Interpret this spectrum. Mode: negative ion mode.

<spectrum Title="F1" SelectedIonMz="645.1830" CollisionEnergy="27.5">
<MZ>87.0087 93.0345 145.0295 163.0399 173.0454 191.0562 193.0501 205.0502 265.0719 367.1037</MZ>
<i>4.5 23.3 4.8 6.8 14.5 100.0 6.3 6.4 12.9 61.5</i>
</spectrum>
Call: C31H33O15-; most likely C31H34O15 as [M-H]-. No structure assigned.
Peak formulas, by exact mass: 87.0087 C3H3O3-; 93.0345 C6H5O-; 145.0295 C9H5O2-; 163.0399 C9H7O3-; 173.0454 C7H9O5-; 191.0562 C7H11O6-; 193.0501 C10H9O4-; 205.0502 C11H9O4-; 265.0719 C13H13O6-; 367.1037 C17H19O9-

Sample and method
Species named by the depositors: Coptis chinensis
Instrument: Q Exactive
Study: Reference metabolome of Coptis chinensis, several tissues, redundant spectra removed
